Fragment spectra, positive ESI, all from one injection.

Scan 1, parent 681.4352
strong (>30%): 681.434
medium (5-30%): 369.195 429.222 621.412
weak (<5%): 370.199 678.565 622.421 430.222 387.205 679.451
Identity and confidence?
Neutral losses: C2H4O2 to 621.412. Elutes at 510 s.

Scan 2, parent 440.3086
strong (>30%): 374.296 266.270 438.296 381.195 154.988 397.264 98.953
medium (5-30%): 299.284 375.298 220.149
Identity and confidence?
No confident match or formula. Elutes at 330 s.

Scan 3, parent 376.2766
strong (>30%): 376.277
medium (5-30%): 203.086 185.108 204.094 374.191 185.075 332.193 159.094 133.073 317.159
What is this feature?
Unknown. Elutes at 140 s.

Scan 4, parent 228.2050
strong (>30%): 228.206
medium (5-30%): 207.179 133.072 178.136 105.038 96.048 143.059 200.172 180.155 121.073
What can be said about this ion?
Neutral losses: C2H4 to 200.172. Elutes at 167 s.

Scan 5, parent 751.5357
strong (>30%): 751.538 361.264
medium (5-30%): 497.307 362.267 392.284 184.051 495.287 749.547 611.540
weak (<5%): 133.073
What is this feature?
Unassigned. Elutes at 620 s.

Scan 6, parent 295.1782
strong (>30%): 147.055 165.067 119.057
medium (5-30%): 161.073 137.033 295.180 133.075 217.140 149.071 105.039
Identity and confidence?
Low-mass fragments fit 147.055 C8H7N2O+. Elutes at 255 s.

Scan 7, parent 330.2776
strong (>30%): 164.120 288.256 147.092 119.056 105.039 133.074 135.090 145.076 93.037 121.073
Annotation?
No annotation. Elutes at 311 s.

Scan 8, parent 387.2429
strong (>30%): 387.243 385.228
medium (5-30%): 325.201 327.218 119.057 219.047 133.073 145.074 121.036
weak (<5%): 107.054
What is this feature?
Formula candidates: C18H35N4O3S+ 0.09. Elutes at 298 s.

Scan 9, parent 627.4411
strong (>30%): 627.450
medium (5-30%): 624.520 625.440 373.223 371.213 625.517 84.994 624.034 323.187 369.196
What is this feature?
Unassigned. Elutes at 591 s.

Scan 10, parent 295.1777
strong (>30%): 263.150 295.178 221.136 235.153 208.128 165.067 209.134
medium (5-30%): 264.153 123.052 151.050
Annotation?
Not annotated. Elutes at 279 s.

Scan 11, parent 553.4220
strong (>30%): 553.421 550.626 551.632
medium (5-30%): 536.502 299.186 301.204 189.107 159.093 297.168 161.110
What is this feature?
Not annotated. Elutes at 612 s.

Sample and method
Sample origin: Sarcophyton glaucum
Instrument: maXis
Setting: Short Drop-Off
Material: soft coral crude extract
Extract: dichloromethane-methanol (1:1)
Method: C18 reverse phase, ESI positive, maXis
Strain: S. glaucum clade F
Latitude and longitude as deposited: 7.27 N, 134.53 E
Data set: Sarcophyton coral samples from Palau
